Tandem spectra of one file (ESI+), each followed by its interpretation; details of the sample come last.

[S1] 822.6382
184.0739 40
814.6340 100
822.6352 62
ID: Ion formula probably C48H89NO7P+. Eluted at 440 s.

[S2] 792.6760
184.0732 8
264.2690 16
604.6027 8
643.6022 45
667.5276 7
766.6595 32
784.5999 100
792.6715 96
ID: Ion formula probably C48H90NO7+. Eluted at 475 s.

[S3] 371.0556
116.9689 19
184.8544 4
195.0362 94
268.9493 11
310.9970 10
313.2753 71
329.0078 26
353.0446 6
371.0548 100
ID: Likely metal adduct ion. A better scan would help confirm this. Confidence 0.73. Eluted at 503 s.

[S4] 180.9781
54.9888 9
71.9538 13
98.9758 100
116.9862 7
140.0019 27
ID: Likely inorganic or metal-containing ion. Confidence 0.80. Eluted at 549 s.

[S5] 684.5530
311.2406 7
337.2741 12 C21H37O3+
339.2902 63 C21H39O3+
341.3076 21
361.2758 11 C23H37O3+
363.2899 7 C23H39O3+
383.3166 13 C23H43O4+
385.2758 15 C25H37O3+
649.5226 11 C43H69O4+ (H2O + NH3 lost)
649.5765 100
666.6377 37
667.5345 22 C43H71O5+ (NH3 lost)
667.5815 7
684.5585 88 C43H74NO5+ precursor
ID: Ion formula probably C43H74NO5+. A better scan would help confirm this. Confidence 0.58. Eluted at 451 s.

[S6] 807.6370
184.0729 10
589.5552 34
624.5690 9 C40H75NNaO2+ (C5H14NO4P lost)
730.5772 24
738.6285 16
748.5635 14 C42H80NNaO6P+ (C3H9N lost)
759.5234 5
802.5783 65
807.6365 100 C45H89N2NaO6P+ precursor
ID: Ion formula probably C45H89N2NaO6P+. Class: Sphingolipids. Confidence 0.60. Eluted at 442 s.

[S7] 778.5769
339.2897 2 C21H39O3+
387.2909 29 C25H39O3+
392.2940 13
510.2994 2 C27H45NO6P+
579.5388 1
637.5560 8 C43H73O3+ (C2H8NO4P lost)
649.5775 4
666.6358 1
684.5609 3
684.6373 3
735.5335 2 C43H76O7P+ (C2H5N lost)
778.5776 100 C45H81NO7P+ precursor
ID: A weak lead: PE O-40:6, C45H80NO7P, [M+H]+. Confidence 0.53. Eluted at 451 s.

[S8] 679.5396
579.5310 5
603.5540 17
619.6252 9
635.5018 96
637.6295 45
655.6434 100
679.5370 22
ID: Likely inorganic or metal-containing ion. Confidence 0.65. Eluted at 504 s.

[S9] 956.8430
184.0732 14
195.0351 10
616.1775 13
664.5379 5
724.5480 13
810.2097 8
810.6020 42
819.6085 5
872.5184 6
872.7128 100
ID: Ion formula probably C57H115NO7P+. Much of the strong signal is not assigned to this ion. Eluted at 533 s.

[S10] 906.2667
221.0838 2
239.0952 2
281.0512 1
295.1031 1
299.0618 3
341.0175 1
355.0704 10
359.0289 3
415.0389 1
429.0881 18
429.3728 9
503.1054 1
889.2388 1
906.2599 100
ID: Likely siloxane background ion. A better scan would help confirm this. Confidence 0.93. Eluted at 562 s.

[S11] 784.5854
146.9813 2 C2H5NaO4P+
184.0729 1
579.5358 5
601.5182 11
725.5119 19 C39H75NaO8P+ (C3H9N lost)
782.1016 1
784.5845 100 C42H84NNaO8P+ precursor
ID: Ion formula probably C42H84NNaO8P+. Confidence 0.63. Eluted at 431 s.

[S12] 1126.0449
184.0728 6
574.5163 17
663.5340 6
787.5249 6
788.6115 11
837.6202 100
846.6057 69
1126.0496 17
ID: Ion formula probably C70H138N2NaO6+. This ion alone may not settle the call. Much of the strong signal is not assigned to this ion. Eluted at 430 s.

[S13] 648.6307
252.2704 5 C17H34N+
264.2693 49 C18H34N+
282.2827 7
313.2758 56 C19H37O3+
339.2902 54 C21H39O3+
577.5206 100
612.6115 4 C42H78NO+ (2 H2O lost)
630.5648 5
630.6210 89 C42H80NO2+ (H2O lost)
ID: Ion formula probably C42H82NO3+. Confidence 0.82. Eluted at 474 s.

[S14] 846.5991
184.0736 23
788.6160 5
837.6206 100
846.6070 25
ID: Ion formula probably C47H86NNaO8P+. This ion alone may not settle the call. Much of the strong signal is not assigned to this ion. Eluted at 430 s.

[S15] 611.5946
257.2466 5 C16H33O2+
313.2746 83 C19H37O3+
341.3026 5
593.5878 100 C39H77O3+ (H2O lost)
611.6019 37 C39H79O4+ precursor
ID: Ion formula probably C39H79O4+. Confidence 0.82. Eluted at 553 s.

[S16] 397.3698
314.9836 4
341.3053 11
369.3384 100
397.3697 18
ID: Precursor loses C2H4 to 369.3384. Candidate ion formulas, none certain: C25H49O3+ (score 0.68, explains 70%). If C25H49O3+: fragment formulas: 369.3384 C23H45O3+, 341.3053 C21H41O3+. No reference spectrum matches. Eluted at 556 s.

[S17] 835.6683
652.6018 13
776.5954 23 C44H84NNaO6P+ (C3H9N lost)
830.5959 2
833.0255 1
835.6674 100 C47H93N2NaO6P+ precursor
ID: Likely the lipid SM 42:2;O2 (C47H93N2O6P, [M+Na]+). Confidence 0.81. Eluted at 465 s.

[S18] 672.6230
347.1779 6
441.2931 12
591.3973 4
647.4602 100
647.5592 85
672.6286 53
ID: Ion formula probably C42H83NNaO3+. This ion alone may not settle the call. Much of the strong signal is not assigned to this ion. Eluted at 537 s.

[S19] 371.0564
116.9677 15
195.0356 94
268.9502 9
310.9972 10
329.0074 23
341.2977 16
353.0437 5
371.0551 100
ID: Likely metal adduct ion. Confidence 0.78. Eluted at 478 s.

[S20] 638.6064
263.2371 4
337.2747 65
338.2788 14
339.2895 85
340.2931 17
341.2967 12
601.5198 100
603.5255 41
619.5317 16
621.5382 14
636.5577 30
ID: Ion formula probably C40H80NO4+. Much of the strong signal is not assigned to this ion. Eluted at 458 s.

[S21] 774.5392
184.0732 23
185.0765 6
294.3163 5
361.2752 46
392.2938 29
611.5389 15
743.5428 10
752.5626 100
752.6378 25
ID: The ion is C43H78NNaO7P+. This ion alone may not settle the call. Eluted at 436 s.

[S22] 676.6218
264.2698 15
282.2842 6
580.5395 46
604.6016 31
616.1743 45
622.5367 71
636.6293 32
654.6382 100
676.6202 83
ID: Likely inorganic or metal-containing ion. Confidence 0.65. Eluted at 506 s.

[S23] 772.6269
184.0739 19 C5H15NO4P+
613.5583 45 C41H73O3+ (C3H14NO4P lost)
754.5784 24
772.6243 100 C44H87NO7P+ precursor
ID: Likely the lipid PC O-36:2 (C44H86NO7P, [M+H]+). Confidence 0.86. Eluted at 439 s.

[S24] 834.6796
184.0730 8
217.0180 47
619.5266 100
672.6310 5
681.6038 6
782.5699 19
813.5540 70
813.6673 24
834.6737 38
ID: Ion formula probably C48H93NNaO8+. This ion alone may not settle the call. Eluted at 505 s.

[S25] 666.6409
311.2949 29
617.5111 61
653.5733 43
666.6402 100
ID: Ion formula probably C42H84NO4+. Eluted at 477 s.

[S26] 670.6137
264.2690 3 C18H34N+
339.2906 6 C21H39O3+
367.3209 5
605.5534 2
606.5565 10
612.6082 1
630.6217 10 C42H80NO2+ (HNaO lost)
631.5676 10
644.5976 7
648.5544 11
648.6242 2
649.5651 3
666.6030 6
670.6111 100 C42H81NNaO3+ precursor
ID: Ion formula probably C42H81NNaO3+. This ion alone may not settle the call. Confidence 0.73. Eluted at 509 s.

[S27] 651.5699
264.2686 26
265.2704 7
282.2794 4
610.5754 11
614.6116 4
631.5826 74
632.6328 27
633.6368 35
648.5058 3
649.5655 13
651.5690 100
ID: Likely inorganic or metal-containing ion. Confidence 0.65. Eluted at 529 s.

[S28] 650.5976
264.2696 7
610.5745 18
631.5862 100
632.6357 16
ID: Likely inorganic or metal-containing ion. Confidence 0.65. Eluted at 529 s.

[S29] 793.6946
493.4250 30 C31H57O4+
495.4408 97 C31H59O4+
496.4452 55
519.4403 100 C33H59O4+
520.4432 59
521.4562 21 C33H61O4+
547.4729 26 C35H63O4+
548.4750 19
575.5038 79 C37H67O4+
576.5056 47
577.5178 23 C37H69O4+
578.5226 21
603.5361 18 C39H71O4+ (C10H22O3 lost)
604.5422 14 C39H72O4+•
ID: Ion formula probably C49H93O7+. Confidence 0.55. Eluted at 591 s.

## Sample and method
Organism: Mus musculus
Material: plasma
Time: 10.4 months of age
Method: QTOF positive mode
Treatment: Mediterranean diet (maternal)
Title: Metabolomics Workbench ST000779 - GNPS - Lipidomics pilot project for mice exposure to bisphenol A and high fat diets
Keywords: Metabolomics Workbench, ST000779, MS analysis
